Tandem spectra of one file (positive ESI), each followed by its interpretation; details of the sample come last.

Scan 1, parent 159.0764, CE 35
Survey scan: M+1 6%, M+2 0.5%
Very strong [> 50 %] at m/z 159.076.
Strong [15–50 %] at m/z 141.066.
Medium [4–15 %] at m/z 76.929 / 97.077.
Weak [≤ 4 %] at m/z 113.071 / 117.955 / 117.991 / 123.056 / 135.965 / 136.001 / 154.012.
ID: Ion formula probably C6H11N2O3+. (p = 0.51). tR 656 s.
Possible structures for C6H10N2O3 [M+H]+ (probability): 5-hydroxyectoine, CC1=NC(C(=O)O)C(O)CN1 0.18; 3-hydroxy-5-imino-1-methylpyrrolidine-2-carboxylic acid, CN1C(=N)CC(O)C1C(=O)O 0.12; other 0.70
Annotated peaks: 97.077 C5H9N2+ loss of CH2O3; 113.071 C5H9N2O+ loss of CH2O2; 123.056 C6H7N2O+ loss of 2 H2O; 141.066 C6H9N2O2+ loss of H2O; 159.076 C6H11N2O3+ (precursor)

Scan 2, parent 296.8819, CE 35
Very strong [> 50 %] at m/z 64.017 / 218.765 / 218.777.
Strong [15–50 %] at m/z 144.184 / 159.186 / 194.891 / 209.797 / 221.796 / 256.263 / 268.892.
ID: Likely inorganic or metal-containing ion. This scan alone may not settle the call. (p = 0.78). tR 659 s.

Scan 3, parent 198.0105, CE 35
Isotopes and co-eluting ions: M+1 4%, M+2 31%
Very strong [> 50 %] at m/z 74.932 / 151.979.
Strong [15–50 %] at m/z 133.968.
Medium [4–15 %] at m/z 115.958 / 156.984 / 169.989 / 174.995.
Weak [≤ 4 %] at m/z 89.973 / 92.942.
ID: Likely inorganic or metal-containing ion. (p = 0.80). tR 659 s.

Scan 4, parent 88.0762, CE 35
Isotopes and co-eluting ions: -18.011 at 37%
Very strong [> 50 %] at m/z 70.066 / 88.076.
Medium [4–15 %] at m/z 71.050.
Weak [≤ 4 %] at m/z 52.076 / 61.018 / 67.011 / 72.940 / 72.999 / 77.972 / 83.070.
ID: Precursor loses NH3 to 71.050, H2O to 70.066. tR 663 s.

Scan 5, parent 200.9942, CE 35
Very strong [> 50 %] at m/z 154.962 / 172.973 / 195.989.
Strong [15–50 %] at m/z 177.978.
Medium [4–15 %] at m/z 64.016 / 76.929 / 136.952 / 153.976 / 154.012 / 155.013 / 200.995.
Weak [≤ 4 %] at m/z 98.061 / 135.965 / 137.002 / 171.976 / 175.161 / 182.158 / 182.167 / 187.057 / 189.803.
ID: Likely inorganic or metal-containing ion. (p = 0.80) The spectrum may be mixed. tR 664 s.

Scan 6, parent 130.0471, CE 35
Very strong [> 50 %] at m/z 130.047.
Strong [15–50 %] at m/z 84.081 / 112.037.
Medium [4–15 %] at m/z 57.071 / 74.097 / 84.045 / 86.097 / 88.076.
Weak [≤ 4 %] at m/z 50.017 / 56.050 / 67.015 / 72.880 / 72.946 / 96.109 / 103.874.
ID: Precursor loses H2O to 112.037. The spectrum may be mixed. tR 665 s.

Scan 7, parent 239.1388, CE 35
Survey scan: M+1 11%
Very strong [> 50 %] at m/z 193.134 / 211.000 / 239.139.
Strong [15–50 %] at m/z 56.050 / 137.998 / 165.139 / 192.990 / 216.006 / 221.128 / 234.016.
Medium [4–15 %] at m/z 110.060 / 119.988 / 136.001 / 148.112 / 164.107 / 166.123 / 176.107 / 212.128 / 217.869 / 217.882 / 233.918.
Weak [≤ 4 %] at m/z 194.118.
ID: Ion formula probably C12H19N2O3+. (p = 0.71). tR 668 s.
Annotated peaks: 56.050 C3H6N+; 110.060 C6H8NO+; 148.112 C10H14N+ loss of C2H5NO3; 164.107 C10H14NO+ loss of C2H5NO2; 165.139 C10H17N2+ loss of C2H2O3; 166.123 C10H16NO+ loss of C2H3NO2; 176.107 C11H14NO+ loss of CH5NO2; 193.134 C11H17N2O+ loss of CH2O2; 212.128 C11H18NO3+ loss of HCN; 221.128 C12H17N2O2+ loss of H2O; 239.139 C12H19N2O3+ (precursor)

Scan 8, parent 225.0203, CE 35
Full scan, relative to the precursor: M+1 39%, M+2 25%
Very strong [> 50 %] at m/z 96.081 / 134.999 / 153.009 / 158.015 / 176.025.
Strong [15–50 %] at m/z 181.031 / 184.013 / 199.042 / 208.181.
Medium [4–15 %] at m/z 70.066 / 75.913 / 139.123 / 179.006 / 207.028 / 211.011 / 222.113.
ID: Precursor loses CO2 to 181.031. tR 668 s.

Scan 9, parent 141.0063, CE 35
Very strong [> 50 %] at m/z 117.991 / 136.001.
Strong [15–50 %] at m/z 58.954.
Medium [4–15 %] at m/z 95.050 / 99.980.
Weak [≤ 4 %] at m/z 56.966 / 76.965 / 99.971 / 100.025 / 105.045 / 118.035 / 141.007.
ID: Probably not a sample metabolite as such: magnesium adduct ion, MgC4H6N2Cl+. (p = 0.69) The spectrum may be mixed. tR 670 s.

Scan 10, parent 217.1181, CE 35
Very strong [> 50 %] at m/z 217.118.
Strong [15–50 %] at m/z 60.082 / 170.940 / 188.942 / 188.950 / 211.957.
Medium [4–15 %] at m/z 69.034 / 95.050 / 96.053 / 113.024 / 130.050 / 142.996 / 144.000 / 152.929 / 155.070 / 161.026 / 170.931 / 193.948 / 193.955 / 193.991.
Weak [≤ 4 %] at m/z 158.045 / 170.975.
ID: Ion formula probably C9H17N2O4+. This ion alone may not settle the call. The spectrum may be mixed. tR 673 s.

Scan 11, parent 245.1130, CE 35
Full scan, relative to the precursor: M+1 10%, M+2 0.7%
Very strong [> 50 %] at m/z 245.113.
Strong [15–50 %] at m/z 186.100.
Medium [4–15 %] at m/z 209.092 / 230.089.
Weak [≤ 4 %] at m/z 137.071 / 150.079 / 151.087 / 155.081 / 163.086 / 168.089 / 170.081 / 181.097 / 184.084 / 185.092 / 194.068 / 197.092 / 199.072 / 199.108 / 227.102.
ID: Likely Palythine, COC1=C(NCC(=O)O)CC(O)(CO)CC1=N (C10H16N2O5, [M+H]+). Class: Carboxylic acids and derivatives. (p = 0.79). tR 674 s.
Possible structures for C10H16N2O5 [M+H]+ (probability): Palythine, COC1=C(NCC(=O)O)CC(O)(CO)CC1=N 0.79; other 0.21
Annotated peaks: 137.071 C7H9N2O+; 151.087 C8H11N2O+ loss of C2H6O4; 197.092 C9H13N2O3+ loss of CH4O2; 199.108 C9H15N2O3+ loss of CH2O2; 209.092 C10H13N2O3+ loss of 2 H2O; 230.089 C9H14N2O5+•; 245.113 C10H17N2O5+ (precursor)

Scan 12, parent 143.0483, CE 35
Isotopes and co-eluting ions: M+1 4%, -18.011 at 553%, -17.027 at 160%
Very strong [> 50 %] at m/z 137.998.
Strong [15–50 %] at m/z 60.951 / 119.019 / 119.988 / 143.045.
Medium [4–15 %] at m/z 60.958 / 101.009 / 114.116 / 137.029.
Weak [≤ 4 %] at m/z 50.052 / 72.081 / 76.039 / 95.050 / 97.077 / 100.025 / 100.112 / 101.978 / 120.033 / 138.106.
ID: Ion formula C2H11N2O3S+; adduct and structure open. This ion alone may not settle the call. Some main peaks are unassigned, so the spectrum may be mixed. tR 675 s.

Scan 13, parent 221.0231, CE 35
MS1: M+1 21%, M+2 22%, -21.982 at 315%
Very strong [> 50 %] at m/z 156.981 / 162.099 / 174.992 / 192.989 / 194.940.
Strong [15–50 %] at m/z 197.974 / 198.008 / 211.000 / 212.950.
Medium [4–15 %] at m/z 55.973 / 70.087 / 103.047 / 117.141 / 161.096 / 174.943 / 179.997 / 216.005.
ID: Likely inorganic or metal-containing ion. (p = 0.80). tR 676 s.

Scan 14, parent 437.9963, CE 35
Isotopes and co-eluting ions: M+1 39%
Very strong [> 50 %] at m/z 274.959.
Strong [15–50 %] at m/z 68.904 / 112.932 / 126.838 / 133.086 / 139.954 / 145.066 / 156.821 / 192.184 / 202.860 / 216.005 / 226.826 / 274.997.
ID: Likely inorganic or metal-containing ion. (p = 0.65). tR 676 s.

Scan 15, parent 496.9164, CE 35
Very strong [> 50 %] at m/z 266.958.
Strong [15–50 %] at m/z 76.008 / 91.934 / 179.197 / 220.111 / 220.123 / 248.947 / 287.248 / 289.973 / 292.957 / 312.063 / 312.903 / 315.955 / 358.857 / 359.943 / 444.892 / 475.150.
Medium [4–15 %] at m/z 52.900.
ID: Likely inorganic or metal-containing ion. (p = 0.65). tR 677 s.

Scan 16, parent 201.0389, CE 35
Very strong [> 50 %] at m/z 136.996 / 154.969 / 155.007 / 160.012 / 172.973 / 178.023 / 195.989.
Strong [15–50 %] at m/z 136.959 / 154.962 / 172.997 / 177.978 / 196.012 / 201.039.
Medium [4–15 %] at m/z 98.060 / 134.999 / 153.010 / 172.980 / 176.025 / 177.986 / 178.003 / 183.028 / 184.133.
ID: No confident match or formula. The spectrum may be mixed. tR 678 s.

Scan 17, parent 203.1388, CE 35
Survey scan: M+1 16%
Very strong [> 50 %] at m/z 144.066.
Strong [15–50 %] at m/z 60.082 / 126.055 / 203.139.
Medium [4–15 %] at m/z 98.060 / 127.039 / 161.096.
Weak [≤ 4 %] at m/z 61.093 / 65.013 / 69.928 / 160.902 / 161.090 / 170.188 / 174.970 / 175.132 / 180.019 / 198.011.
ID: Likely formula C9H19N2O3 ([M]+, ion C9H19N2O3+). (p = 0.70). tR 679 s.
Possible structures for C9H19N2O3 [M]+ (probability): C[N+](C)(C)CCNC(=O)CCC(=O)O (in silico) 0.11; C[N+](C)(C)CCCC(=O)NCC(=O)O (in silico) 0.03; other 0.86
Annotated peaks: 60.082 C3H10N+; 98.060 C5H8NO+; 126.055 C6H8NO2+ loss of C3H11NO; 144.066 C6H10NO3+ loss of C3H9N; 203.139 C9H19N2O3+ (precursor)

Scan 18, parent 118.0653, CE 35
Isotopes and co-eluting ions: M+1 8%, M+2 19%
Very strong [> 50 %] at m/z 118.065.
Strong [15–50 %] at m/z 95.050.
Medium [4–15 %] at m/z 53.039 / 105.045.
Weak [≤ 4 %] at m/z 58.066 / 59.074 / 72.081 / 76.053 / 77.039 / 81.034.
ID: Ion formula probably C8H8N+. tR 680 s.

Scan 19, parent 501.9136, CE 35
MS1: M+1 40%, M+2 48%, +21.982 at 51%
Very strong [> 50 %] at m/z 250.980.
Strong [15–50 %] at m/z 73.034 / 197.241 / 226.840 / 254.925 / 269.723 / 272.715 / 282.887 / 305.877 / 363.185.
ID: Likely inorganic or metal-containing ion. (p = 0.65). tR 683 s.

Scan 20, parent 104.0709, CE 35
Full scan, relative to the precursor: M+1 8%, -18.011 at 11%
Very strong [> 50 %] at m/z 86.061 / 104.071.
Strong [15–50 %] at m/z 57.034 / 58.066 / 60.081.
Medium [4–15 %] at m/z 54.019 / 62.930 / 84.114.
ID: Likely 3-aminoisobutanoic acid, CC(CN)C(=O)O (C4H9NO2, [M+H]+). Class: Carboxylic acids and derivatives. (p = 0.73). tR 683 s.
Possible structures for C4H9NO2 [M+H]+ (probability): 3-aminoisobutanoic acid, CC(CN)C(=O)O 0.73; other 0.27
Annotated peaks: 57.034 C3H5O+ loss of CH5NO; 58.066 C3H8N+ loss of CH2O2; 60.081 C3H10N+ loss of CO2; 86.061 C4H8NO+ loss of H2O; 104.071 C4H10NO2+ (precursor)

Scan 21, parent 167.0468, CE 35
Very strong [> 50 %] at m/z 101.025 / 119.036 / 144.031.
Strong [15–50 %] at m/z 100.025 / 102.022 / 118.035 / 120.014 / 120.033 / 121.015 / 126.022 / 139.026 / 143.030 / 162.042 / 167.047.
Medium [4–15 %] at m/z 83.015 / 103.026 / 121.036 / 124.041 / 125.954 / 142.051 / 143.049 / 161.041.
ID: Unknown. The spectrum may be mixed. tR 684 s.

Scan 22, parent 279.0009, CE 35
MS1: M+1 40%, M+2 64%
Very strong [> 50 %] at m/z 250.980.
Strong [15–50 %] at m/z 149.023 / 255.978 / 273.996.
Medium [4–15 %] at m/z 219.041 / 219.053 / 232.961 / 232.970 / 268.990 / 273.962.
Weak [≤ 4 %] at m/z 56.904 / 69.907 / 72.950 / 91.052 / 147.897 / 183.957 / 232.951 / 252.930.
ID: Likely inorganic or metal-containing ion. (p = 0.80). tR 685 s.

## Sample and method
MS platform: Q Exactive
Preparation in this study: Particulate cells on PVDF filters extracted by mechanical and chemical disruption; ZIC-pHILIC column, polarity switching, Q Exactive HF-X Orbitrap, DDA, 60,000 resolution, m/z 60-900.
Dose: 90 nM
Material: marine particulate matter on filter
Treatment: 13C7,15N-labelled homarine
Method: HILIC positive mode DDA
Setting: Puget Sound seawater, 8 m depth, summer
Latitude and longitude as deposited: 48.15 N, 123.01 W
Time: 0 hours
Study: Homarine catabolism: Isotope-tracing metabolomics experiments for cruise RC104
